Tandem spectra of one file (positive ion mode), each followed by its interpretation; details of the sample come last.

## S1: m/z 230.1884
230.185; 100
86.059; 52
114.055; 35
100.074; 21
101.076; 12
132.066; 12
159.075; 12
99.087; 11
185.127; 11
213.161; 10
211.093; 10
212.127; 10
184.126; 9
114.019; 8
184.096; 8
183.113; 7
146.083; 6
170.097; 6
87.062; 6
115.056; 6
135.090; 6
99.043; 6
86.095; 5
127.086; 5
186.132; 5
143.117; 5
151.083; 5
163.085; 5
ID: Losses from the precursor: NH3 to 213.161. By mass alone: 86.095 C5H12N+. tR 36 s.

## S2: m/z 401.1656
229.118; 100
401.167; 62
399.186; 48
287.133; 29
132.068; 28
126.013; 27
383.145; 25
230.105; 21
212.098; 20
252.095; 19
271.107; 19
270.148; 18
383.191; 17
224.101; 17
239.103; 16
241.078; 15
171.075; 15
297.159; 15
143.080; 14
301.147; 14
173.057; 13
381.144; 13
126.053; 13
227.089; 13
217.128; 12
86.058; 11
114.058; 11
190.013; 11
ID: By mass alone: 86.058 C4H8NO+. tR 42 s.

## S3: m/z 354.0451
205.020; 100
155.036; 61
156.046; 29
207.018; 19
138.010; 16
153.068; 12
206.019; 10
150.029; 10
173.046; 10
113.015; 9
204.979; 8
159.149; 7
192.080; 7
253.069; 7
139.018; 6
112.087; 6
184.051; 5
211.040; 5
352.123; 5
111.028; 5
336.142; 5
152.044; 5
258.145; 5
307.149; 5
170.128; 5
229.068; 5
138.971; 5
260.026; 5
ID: Ion C8H16N7O3S3+, likely [M+H]+ of C8H15N7O3S3; structure open. Class: Azoles. tR 43 s.
Structure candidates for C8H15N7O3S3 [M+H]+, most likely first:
  Famotidine sulfoxide, NC(N)=Nc1nc(CS(=O)CCC(N)=NS(N)(=O)=O)cs1, p=0.47
  NC(N)=Nc1nc(CSCC(O)C(N)=NS(N)(=O)=O)cs1 (in silico), p=0.04
  none of these, p=0.49
Peaks:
  260.026 C7H10N5O2S2+ loss of CH6N2OS
  205.020 C5H9N4OS2+ loss of C3H7N3O2S
  192.080 C6H14N3O2S+ loss of C2H2N4OS2
  155.036 C5H7N4S+ loss of C3H9N3O3S2
  153.068 C4H13N2O2S+
  152.044 C6H6N3O2+
  150.029 C6H4N3O2+
  139.018 C2H7N2O3S+
  138.010 C5H4N3S+
  112.087 C5H10N3+

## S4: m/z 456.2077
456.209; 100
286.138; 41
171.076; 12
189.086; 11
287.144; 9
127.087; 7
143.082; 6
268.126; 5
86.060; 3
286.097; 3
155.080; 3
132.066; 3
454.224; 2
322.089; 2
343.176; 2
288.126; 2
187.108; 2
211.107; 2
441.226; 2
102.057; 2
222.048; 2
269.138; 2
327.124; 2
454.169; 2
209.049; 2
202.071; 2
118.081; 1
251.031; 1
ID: By mass alone: 127.087 C6H11N2O+, 86.060 C4H8NO+. tR 44 s.

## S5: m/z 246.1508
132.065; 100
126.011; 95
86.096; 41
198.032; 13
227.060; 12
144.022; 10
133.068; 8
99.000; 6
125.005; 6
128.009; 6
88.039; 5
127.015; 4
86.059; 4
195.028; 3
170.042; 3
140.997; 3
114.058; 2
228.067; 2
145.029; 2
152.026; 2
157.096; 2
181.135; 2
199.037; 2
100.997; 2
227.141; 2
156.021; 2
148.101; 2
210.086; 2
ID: By mass alone: 86.096 C5H12N+. Possible markers: 86.096 (leucine or isoleucine immonium). tR 44 s.

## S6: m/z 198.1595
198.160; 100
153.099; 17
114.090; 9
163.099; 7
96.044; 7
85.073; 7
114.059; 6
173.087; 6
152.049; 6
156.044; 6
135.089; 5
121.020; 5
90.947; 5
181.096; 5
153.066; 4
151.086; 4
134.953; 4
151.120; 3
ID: Best ion formula, uncertain: C10H20N3O+. This ion alone may not settle the call. tR 46 s.

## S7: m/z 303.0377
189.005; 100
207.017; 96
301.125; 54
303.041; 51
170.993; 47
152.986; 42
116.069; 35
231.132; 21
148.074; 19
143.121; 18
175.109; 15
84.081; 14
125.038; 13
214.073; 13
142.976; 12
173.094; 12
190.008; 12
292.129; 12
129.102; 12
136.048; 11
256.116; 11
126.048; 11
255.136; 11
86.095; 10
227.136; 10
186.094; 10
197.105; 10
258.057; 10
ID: By mass alone: 116.069 C5H10NO2+, 86.095 C5H12N+, 84.081 C5H10N+. tR 46 s.

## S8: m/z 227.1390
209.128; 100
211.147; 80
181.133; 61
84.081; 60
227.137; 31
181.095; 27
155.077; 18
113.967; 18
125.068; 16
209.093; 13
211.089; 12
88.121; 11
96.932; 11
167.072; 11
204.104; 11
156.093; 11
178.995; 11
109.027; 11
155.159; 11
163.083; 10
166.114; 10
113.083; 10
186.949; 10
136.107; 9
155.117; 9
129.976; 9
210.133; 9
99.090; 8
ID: Best ion formula, uncertain: C11H19N2O3+. tR 47 s.
Peaks:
  227.137 precursor
  209.128 C11H17N2O2+ loss of H2O
  181.133 C10H17N2O+ loss of CH2O2
  181.095 C9H13N2O2+ loss of C2H6O
  155.117 C8H15N2O+ loss of C3H4O2
  109.027 C6H5O2+ loss of C5H14N2O
  99.090 C5H11N2+ loss of C6H8O3
  84.081 C5H10N+ loss of C6H9NO3

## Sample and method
Organism: Homo sapiens
Acquired on: maXis
Study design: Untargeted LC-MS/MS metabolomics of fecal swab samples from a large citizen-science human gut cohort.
Material: feces
Clinical group: unhealthy (not otherwise specified)
Extract: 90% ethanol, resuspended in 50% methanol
Title: AmericanGut3K dataset
Tags: Fecal
